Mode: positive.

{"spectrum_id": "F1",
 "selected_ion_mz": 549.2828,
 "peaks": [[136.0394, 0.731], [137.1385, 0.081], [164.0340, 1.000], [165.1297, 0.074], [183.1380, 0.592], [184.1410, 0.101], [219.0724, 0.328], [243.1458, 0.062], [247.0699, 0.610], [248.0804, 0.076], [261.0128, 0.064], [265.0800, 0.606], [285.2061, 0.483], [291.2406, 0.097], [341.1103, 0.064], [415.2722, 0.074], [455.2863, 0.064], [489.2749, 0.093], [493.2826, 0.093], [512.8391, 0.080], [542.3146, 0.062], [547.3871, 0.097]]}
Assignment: Tentatively Antimycin A, CCCCCCC1C(=O)OC(C)C(NC(=O)c2cccc(NC=O)c2O)C(=O)OC(C)C1OC(=O)CC(C)C or a related isomer (C28H40N2O9, [M+H]+). Class: Benzene and substituted derivatives. Observed at 360 s.
Fragment ions: 136.0394 C7H6NO2+; 164.0340 C8H6NO3+; 183.1380 C11H19O2+; 247.0699 C12H11N2O4+; 265.0800 C12H13N2O5+; 285.2061 C16H29O4+

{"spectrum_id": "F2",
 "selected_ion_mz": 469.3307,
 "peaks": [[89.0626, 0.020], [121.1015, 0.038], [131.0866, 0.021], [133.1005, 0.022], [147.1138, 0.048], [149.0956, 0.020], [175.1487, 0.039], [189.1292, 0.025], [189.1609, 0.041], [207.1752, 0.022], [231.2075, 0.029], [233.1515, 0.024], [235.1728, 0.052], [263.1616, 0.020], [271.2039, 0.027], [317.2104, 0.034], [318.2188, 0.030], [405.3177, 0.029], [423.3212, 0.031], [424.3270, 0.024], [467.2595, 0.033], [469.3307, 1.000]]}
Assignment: Ion formula C30H45O4+; adduct and structure open. Observed at 387 s.

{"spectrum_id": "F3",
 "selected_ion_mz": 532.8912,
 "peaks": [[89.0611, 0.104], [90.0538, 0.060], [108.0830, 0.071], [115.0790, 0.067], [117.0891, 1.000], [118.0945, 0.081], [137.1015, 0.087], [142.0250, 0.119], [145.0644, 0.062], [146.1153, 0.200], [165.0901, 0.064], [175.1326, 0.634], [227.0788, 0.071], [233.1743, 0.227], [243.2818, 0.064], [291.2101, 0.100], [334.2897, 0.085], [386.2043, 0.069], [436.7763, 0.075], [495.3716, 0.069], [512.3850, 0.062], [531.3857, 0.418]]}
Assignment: Low-mass fragments fit 90.0538 C3H8NO2+. Observed at 420 s.

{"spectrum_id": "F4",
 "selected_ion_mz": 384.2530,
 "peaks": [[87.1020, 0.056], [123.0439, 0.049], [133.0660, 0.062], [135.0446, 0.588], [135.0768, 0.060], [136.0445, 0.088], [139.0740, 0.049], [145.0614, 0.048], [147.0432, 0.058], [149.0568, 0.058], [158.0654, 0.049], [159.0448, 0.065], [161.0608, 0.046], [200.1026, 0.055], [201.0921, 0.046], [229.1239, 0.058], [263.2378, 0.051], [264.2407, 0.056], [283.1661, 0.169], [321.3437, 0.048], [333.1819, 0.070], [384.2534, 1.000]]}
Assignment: Ion formula C24H34NO3+; adduct and structure open. Class: Benzodioxoles. A better scan would help confirm this. Observed at 406 s.
Fragment ions: 123.0439 C7H7O2+; 135.0446 C8H7O2+; 147.0432 C9H7O2+; 263.2378 C18H31O+; 384.2534 precursor

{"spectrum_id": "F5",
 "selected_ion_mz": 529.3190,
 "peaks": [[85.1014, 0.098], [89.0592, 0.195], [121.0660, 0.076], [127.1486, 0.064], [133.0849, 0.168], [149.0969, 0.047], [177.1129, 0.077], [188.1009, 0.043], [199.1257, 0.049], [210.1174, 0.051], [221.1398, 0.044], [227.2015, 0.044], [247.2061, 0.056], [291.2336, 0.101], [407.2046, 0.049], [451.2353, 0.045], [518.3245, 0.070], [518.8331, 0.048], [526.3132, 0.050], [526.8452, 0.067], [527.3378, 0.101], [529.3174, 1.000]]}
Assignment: Low-mass fragments fit 127.1486 C9H19+, 89.0592 C4H9O2+, 85.1014 C6H13+. Observed at 378 s.

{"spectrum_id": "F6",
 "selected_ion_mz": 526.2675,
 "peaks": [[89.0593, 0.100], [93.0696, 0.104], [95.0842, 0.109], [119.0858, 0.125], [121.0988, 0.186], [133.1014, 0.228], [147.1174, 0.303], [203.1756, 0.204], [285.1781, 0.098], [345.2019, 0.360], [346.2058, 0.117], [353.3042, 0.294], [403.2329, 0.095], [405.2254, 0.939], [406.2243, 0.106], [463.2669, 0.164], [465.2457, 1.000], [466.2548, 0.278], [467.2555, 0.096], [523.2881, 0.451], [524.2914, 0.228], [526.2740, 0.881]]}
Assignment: Low-mass fragments fit 147.1174 C11H15+, 133.1014 C10H13+, 119.0858 C9H11+, 93.0696 C7H9+, 89.0593 C4H9O2+. Observed at 350 s.

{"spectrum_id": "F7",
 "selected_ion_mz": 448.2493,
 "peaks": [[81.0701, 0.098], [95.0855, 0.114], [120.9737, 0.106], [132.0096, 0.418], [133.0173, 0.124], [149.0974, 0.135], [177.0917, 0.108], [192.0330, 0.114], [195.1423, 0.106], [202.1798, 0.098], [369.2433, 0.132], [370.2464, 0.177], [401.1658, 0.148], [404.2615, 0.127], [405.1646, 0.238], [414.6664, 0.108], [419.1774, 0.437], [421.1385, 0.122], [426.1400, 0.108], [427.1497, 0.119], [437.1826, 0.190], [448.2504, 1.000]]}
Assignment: Low-mass fragments fit 95.0855 C7H11+, 81.0701 C6H9+. Observed at 331 s.

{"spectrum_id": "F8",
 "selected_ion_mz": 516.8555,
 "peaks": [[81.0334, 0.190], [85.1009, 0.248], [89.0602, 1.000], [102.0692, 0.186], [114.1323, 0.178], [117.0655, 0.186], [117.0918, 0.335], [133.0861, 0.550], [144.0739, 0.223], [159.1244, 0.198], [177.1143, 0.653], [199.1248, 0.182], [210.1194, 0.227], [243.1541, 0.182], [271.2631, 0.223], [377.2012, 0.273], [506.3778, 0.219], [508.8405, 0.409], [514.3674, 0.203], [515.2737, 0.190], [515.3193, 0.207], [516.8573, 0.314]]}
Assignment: Low-mass fragments fit 133.0861 C6H13O3+, 117.0655 C4H9N2O2+, 89.0602 C4H9O2+, 85.1009 C6H13+. Observed at 404 s.

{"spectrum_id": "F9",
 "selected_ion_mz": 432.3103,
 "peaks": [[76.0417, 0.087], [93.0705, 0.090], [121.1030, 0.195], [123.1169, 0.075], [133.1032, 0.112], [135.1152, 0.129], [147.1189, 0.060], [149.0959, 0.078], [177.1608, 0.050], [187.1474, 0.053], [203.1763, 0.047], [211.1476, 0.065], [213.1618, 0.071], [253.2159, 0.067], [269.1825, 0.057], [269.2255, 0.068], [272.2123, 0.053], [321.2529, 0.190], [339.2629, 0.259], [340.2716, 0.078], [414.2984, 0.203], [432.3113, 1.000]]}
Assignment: Ion formula C26H42NO4+; adduct and structure open. Observed at 337 s.

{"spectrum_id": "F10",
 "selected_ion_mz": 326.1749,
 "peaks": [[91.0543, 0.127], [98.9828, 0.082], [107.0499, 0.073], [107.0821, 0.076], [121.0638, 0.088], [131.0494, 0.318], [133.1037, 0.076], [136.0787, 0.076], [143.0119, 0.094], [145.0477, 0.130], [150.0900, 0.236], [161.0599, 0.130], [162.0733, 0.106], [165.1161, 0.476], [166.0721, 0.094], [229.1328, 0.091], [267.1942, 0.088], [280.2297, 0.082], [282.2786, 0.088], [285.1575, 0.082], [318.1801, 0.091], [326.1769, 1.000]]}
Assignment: Low-mass fragments fit 107.0499 C7H7O+, 91.0543 C7H7+. Observed at 330 s.

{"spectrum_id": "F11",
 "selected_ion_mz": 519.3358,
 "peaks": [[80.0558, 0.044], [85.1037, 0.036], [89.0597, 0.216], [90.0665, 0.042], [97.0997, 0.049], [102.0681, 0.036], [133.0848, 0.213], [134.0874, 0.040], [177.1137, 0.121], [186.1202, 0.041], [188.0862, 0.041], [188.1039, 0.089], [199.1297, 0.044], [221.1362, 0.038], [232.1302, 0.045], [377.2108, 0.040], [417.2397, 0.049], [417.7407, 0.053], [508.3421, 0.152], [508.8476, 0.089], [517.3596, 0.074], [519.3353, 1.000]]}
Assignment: Low-mass fragments fit 89.0597 C4H9O2+. Observed at 404 s.

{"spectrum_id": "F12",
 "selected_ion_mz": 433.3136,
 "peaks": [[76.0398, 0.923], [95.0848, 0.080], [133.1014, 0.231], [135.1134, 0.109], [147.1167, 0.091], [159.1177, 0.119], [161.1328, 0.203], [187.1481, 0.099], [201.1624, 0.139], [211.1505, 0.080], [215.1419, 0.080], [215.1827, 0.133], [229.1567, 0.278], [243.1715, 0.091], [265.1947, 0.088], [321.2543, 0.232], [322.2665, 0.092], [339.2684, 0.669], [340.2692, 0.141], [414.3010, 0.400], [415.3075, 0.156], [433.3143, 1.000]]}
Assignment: Low-mass fragments fit 161.1328 C12H17+, 147.1167 C11H15+, 133.1014 C10H13+, 95.0848 C7H11+, 76.0398 C2H6NO2+. Observed at 335 s.

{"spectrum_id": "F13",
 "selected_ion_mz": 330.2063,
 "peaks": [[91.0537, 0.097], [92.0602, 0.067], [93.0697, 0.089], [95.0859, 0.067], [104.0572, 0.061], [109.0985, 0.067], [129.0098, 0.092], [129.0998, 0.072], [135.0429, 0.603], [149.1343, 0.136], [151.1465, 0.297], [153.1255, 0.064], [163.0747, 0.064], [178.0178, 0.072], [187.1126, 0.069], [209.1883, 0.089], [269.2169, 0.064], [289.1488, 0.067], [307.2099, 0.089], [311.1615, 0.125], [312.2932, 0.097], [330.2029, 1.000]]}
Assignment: Low-mass fragments fit 95.0859 C7H11+, 93.0697 C7H9+, 91.0537 C7H7+. Observed at 347 s.

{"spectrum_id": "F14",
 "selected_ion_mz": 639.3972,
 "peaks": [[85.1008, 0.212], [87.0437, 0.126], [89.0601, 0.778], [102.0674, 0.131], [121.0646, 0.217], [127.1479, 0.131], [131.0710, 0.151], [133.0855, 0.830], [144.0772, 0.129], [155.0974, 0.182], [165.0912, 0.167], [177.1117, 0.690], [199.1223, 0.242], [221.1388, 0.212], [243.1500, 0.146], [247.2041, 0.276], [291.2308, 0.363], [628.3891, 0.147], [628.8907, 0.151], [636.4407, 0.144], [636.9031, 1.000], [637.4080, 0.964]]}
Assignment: Low-mass fragments fit 131.0710 C6H11O3+, 127.1479 C9H19+, 89.0601 C4H9O2+, 87.0437 C4H7O2+, 85.1008 C6H13+. Observed at 374 s.

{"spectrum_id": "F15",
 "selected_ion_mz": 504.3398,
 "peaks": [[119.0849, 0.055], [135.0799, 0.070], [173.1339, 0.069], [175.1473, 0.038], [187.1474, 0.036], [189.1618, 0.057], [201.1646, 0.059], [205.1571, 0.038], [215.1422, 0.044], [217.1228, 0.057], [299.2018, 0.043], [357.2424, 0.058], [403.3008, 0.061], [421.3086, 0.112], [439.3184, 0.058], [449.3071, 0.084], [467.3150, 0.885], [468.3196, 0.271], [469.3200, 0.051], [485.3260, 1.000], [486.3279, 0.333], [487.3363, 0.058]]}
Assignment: Likely formula C30H46O6 ([M+H]+, ion C30H47O6+). The selected precursor is its M+1 isotope peak. Observed at 337 s.

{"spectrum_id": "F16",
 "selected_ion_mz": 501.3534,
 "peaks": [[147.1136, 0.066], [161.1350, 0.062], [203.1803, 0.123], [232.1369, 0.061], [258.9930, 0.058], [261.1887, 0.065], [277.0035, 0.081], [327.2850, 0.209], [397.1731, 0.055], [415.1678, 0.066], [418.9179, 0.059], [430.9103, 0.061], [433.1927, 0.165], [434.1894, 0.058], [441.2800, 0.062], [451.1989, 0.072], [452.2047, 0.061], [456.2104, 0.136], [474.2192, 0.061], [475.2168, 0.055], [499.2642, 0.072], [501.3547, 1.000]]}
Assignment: Ion formula probably C29H50NaO5+. This ion alone may not settle the call. Observed at 363 s.

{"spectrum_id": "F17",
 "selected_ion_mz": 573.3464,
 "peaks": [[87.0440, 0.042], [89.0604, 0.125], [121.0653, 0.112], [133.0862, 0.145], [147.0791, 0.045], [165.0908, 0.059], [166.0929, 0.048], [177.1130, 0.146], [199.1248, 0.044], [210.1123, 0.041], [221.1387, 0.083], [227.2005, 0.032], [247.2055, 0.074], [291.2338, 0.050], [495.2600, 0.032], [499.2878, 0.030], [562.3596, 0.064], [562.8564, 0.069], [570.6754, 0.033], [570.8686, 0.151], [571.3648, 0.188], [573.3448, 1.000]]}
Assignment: Low-mass fragments fit 133.0862 C6H13O3+, 121.0653 C8H9O+, 89.0604 C4H9O2+, 87.0440 C4H7O2+. Observed at 377 s.

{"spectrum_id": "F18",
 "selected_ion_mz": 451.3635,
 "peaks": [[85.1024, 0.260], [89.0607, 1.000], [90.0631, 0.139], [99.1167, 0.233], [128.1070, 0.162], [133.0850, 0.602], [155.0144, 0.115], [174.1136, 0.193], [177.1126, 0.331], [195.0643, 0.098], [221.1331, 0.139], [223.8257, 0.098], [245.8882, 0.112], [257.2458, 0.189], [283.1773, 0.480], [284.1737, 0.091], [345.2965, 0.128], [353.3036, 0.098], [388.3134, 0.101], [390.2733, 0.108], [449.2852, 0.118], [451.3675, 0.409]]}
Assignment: Ion formula C24H51O7+; adduct and structure open. A better scan would help confirm this. Observed at 397 s.

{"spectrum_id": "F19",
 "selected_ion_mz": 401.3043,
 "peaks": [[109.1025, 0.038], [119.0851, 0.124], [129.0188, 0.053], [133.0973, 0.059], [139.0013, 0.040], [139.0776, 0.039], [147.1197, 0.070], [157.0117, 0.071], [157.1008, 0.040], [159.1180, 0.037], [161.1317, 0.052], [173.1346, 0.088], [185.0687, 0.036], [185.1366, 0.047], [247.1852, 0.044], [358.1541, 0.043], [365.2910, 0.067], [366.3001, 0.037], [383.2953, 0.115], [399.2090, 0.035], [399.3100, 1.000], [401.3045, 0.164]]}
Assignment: Ion formula C26H41O3+; adduct and structure open. Some main peaks are unassigned, so the spectrum may be mixed. Observed at 404 s.

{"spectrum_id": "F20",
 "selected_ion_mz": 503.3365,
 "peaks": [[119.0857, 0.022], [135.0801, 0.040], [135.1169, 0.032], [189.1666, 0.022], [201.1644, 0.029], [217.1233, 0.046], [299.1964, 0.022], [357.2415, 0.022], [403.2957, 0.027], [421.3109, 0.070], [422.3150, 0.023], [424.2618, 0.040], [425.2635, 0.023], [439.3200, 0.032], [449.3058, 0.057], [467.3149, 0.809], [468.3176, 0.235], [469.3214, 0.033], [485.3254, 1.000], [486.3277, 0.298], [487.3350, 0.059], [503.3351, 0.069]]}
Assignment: Likely formula C30H46O6 ([M+H]+, ion C30H47O6+). Class: Prenol lipids. Observed at 335 s.
Fragment ions: 135.0801 C9H11O+; 421.3109 C29H41O2+ (loss of CH6O4); 449.3058 C30H41O3+ (loss of 3 H2O); 467.3149 C30H43O4+ (loss of 2 H2O); 485.3254 C30H45O5+ (loss of H2O); 503.3351 precursor

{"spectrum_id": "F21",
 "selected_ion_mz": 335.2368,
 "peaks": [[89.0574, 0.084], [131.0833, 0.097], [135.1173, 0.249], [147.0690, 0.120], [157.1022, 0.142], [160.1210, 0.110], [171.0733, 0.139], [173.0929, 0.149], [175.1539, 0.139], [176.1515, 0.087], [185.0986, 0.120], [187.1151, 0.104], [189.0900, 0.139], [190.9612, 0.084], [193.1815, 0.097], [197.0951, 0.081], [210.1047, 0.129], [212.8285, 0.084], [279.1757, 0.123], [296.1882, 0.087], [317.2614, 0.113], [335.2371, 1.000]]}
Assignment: Ion formula probably C24H31O+. This ion alone may not settle the call. Observed at 340 s.

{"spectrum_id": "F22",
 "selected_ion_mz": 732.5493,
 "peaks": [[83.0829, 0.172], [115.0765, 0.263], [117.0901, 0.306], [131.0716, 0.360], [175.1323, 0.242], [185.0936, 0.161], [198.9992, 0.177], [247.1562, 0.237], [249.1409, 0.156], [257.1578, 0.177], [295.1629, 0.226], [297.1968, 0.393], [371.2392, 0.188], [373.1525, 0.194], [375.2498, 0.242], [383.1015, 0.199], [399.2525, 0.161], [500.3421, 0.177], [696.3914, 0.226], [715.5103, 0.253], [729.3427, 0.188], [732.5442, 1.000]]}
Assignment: Ion formula probably C36H78NO13+. A better scan would help confirm this. Observed at 333 s.

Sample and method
Source: Homo sapiens
MS platform: maXis
Study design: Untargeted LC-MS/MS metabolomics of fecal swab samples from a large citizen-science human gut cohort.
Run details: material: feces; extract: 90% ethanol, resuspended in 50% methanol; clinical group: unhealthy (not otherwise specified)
Title: AmericanGut3K dataset
Repository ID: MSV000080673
